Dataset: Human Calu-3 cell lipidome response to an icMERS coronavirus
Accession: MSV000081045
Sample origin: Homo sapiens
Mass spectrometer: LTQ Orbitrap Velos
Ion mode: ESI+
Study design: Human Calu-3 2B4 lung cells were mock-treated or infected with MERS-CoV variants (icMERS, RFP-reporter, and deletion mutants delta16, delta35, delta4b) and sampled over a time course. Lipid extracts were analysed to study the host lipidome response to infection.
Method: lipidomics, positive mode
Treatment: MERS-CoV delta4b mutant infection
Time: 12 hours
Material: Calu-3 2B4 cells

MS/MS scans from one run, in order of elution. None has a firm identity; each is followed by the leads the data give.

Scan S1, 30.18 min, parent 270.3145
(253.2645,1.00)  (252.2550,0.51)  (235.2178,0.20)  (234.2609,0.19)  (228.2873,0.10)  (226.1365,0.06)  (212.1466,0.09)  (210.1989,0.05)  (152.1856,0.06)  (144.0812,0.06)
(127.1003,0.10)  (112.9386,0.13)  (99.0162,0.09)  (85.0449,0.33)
Tentative composition C18H40N+. Much of the strong signal is not assigned to this ion.

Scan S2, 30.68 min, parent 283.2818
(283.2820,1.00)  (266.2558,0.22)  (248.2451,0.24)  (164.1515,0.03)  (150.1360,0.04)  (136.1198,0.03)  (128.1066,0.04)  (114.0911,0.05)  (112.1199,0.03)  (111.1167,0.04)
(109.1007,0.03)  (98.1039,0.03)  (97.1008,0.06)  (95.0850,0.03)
Ion formula C18H36NO+; adduct and structure open. What was isolated is the M+1 isotope of that ion.

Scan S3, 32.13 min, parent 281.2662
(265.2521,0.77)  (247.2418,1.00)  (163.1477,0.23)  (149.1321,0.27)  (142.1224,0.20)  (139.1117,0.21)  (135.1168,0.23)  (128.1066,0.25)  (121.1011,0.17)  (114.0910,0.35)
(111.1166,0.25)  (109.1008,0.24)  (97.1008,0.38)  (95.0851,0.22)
Tentative composition C18H34NO+. What was isolated is the M+1 isotope of that ion. Confidence 0.76.

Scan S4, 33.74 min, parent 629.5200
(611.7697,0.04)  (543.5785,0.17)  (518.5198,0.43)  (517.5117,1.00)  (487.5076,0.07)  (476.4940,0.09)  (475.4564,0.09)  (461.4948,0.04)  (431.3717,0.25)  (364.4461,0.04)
Likely inorganic or metal-containing ion. Confidence 0.65.

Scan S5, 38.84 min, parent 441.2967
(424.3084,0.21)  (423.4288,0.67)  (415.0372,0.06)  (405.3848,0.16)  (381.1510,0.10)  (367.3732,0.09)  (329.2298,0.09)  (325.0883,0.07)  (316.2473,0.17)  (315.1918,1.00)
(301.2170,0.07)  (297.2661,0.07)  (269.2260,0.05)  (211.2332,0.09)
Tentative composition C26H42NaO4+.

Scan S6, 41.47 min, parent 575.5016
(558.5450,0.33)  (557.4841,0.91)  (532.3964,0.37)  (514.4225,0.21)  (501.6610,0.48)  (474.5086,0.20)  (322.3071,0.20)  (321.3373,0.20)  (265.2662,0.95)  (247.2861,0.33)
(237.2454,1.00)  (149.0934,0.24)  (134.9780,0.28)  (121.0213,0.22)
Tentative composition C37H67O4+. Much of the strong signal is not assigned to this ion.

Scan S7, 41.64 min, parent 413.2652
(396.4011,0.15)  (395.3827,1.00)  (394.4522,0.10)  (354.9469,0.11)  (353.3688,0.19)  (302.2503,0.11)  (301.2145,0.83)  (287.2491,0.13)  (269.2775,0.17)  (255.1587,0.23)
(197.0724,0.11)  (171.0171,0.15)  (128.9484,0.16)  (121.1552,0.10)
Tentative composition C24H38NaO4+.

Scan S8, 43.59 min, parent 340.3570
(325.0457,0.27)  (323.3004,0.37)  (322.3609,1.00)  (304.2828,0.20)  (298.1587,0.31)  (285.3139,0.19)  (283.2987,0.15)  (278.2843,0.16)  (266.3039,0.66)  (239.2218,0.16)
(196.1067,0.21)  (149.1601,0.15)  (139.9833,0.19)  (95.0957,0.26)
No annotation.

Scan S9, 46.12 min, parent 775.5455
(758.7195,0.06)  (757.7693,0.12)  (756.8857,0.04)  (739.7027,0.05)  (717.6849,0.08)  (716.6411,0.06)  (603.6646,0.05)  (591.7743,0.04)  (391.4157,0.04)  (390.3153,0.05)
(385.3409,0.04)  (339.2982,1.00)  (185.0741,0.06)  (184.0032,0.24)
Tentative composition C42H80O10P+. A better scan would help confirm this. Much of the strong signal is not assigned to this ion.

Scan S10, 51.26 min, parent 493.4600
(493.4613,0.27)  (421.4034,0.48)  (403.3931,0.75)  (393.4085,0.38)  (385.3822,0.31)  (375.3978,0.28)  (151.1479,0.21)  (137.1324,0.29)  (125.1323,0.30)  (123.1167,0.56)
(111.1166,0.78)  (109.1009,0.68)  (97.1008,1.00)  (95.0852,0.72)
Tentative composition C32H61O3+. Another ion of the same compound would help confirm this. Confidence 0.65.
Peak assignments: 95.0852 = C7H11+ | 97.1008 = C7H13+ | 109.1009 = C8H13+ | 111.1166 = C8H15+ | 123.1167 = C9H15+ | 125.1323 = C9H17+ | 137.1324 = C10H17+ | 151.1479 = C11H19+ | 375.3978 = C27H51+ loss of C5H10O3 | 393.4085 = C27H53O+ loss of C5H8O2 | 403.3931 = C28H51O+ loss of C4H10O2 | 421.4034 = C28H53O2+ loss of C4H8O | 493.4613 = C32H61O3+ (precursor)

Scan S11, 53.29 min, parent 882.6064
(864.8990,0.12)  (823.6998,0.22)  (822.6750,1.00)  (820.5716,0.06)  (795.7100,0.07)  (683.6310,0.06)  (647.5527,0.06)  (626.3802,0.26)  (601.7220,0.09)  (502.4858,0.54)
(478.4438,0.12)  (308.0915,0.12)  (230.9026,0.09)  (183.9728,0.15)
Tentative composition C45H89NO13P+. Another ion of the same compound would help confirm this.

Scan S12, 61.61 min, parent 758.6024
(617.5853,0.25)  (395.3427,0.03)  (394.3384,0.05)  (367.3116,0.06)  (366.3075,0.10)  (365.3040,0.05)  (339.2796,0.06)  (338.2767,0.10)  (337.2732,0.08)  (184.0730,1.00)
Tentative composition C43H85NO7P+. Likely class: Glycerophospholipids. Confidence 0.81.
Peak assignments: 184.0730 = C5H15NO4P+ | 337.2732 = C21H37O3+ | 365.3040 = C23H41O3+ | 617.5853 = C41H77O3+ loss of C2H8NO4P

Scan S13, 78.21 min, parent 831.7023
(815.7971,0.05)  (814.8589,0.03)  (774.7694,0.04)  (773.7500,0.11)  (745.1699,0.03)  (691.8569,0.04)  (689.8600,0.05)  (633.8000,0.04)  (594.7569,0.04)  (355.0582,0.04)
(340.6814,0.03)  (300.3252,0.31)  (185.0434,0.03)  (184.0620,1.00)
Tentative composition C48H97NO7P+. What was isolated is the M+1 isotope of that ion.

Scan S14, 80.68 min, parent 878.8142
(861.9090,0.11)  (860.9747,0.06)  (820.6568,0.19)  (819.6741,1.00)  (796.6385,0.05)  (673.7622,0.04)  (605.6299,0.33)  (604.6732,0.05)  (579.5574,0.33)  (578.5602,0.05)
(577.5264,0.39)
Tentative composition C55H108NO6+. Much of the strong signal is not assigned to this ion.

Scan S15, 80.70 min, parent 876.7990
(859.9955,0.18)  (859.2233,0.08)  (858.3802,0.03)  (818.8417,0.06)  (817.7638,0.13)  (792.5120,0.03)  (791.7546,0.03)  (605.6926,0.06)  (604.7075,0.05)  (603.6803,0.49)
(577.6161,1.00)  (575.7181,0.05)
Tentative composition C55H106NO6+. Confidence 0.80.
Peak assignments: 603.6803 = C43H87+ | 605.6926 = C43H89+ | 817.7638 = C53H101O5+ loss of C2H5NO

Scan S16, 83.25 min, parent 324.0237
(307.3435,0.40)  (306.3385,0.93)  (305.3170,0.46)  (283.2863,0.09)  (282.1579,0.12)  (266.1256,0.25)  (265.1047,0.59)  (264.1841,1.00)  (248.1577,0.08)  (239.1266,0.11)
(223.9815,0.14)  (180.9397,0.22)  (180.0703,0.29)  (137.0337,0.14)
Fragments with one fitting formula: 137.0337 C6H5N2O2+.

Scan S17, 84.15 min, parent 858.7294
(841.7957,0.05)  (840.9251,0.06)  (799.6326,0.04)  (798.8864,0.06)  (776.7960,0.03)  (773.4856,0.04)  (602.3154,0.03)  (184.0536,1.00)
Tentative composition C50H101NO7P+. A better scan would help confirm this.
